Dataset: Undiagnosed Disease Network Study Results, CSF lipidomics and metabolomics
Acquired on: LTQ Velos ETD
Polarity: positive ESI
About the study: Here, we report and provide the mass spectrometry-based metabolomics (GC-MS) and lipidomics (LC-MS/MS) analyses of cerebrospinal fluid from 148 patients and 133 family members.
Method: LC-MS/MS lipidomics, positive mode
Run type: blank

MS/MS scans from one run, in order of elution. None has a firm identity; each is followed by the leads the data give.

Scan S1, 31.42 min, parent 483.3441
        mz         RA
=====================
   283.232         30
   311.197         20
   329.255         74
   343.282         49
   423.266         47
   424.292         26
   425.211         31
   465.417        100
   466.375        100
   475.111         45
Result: Best ion formula, uncertain: C29H48NaO4+. Another ion of the same compound would help confirm this.

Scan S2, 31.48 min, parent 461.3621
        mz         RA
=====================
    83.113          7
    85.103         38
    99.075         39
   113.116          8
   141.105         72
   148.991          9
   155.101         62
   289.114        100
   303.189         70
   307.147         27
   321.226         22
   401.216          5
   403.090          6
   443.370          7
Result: Best ion formula, uncertain: C29H49O4+. Another ion of the same compound would help confirm this. Much of the strong signal is not assigned to this ion.

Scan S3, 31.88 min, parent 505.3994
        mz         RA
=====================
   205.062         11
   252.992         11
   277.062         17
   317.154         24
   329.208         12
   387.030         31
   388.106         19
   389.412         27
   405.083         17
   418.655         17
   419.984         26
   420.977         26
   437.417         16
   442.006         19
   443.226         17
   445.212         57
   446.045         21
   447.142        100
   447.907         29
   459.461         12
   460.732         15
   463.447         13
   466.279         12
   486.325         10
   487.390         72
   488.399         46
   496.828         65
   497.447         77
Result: Precursor loses H2O to 487.390. Fragment formulas: 487.390 C30H51N2O3+, 389.412 C28H53+. Best ion formula, uncertain: C30H53N2O4+. Much of the strong signal is not assigned to this ion.

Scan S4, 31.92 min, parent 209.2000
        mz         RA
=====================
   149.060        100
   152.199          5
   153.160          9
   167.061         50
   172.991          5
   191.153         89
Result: Best ion formula, uncertain: C13H25N2+. This scan alone may not settle the call. Much of the strong signal is not assigned to this ion.

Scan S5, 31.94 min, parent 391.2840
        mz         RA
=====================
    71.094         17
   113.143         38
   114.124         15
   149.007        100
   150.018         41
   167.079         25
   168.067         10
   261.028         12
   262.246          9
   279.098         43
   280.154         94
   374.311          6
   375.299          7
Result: Best ion formula, uncertain: C24H39O4+. This scan alone may not settle the call. Much of the strong signal is not assigned to this ion.

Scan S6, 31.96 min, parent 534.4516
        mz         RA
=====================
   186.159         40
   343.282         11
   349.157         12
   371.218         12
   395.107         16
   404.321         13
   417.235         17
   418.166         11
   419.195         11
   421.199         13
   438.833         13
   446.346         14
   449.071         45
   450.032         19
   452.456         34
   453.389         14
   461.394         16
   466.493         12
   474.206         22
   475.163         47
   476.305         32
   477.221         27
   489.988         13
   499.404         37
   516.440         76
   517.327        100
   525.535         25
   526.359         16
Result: Precursor loses H2O to 516.440. Best ion formula, uncertain: C33H60NO4+.

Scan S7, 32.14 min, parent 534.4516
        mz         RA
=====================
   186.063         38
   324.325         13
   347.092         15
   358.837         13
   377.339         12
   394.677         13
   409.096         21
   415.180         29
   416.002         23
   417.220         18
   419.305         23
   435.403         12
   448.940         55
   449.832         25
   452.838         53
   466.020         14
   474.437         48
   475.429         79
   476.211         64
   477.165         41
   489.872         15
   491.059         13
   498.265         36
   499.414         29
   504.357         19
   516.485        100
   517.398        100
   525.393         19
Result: Precursor loses H2O + NH3 to 499.414. Fragment formulas: 499.414 C33H55O3+, 377.339 C25H45O2+, 324.325 C21H42NO+. Best ion formula, uncertain: C33H60NO4+. Much of the strong signal is not assigned to this ion.

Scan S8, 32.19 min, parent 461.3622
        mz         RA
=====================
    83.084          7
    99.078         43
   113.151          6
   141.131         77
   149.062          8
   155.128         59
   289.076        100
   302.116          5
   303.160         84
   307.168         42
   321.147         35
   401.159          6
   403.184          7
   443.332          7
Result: Best ion formula, uncertain: C29H49O4+. Another ion of the same compound would help confirm this. Much of the strong signal is not assigned to this ion.

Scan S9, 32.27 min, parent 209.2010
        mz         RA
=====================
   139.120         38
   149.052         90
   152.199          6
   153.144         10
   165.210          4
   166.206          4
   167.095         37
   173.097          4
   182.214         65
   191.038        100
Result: Best ion formula, uncertain: C13H25N2+. This scan alone may not settle the call. Much of the strong signal is not assigned to this ion.

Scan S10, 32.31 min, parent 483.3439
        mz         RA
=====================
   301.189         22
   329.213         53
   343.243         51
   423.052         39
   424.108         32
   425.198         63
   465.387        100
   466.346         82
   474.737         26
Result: Best ion formula, uncertain: C29H48NaO4+. Another ion of the same compound would help confirm this.

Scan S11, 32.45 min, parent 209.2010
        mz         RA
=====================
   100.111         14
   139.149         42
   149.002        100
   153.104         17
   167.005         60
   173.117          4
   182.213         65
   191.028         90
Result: Best ion formula, uncertain: C13H25N2+. This scan alone may not settle the call. Much of the strong signal is not assigned to this ion.

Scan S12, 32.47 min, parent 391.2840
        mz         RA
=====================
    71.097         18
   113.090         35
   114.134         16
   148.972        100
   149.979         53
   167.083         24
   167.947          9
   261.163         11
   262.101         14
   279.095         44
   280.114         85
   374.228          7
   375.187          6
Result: Best ion formula, uncertain: C24H39O4+. This scan alone may not settle the call. Much of the strong signal is not assigned to this ion.

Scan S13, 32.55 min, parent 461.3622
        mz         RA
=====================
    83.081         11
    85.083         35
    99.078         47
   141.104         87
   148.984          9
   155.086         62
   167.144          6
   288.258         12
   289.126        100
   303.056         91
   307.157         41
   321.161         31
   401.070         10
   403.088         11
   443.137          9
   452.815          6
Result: Best ion formula, uncertain: C29H49O4+. This scan alone may not settle the call. Much of the strong signal is not assigned to this ion.

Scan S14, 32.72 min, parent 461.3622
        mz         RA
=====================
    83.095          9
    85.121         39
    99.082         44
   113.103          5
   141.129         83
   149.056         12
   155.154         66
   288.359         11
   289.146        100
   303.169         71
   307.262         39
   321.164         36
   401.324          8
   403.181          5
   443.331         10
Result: Best ion formula, uncertain: C29H49O4+. This scan alone may not settle the call. Much of the strong signal is not assigned to this ion.

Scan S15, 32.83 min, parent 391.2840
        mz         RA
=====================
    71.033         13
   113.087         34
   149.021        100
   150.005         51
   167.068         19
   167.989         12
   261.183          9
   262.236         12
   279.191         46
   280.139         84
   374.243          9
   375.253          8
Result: Best ion formula, uncertain: C24H39O4+. Much of the strong signal is not assigned to this ion.
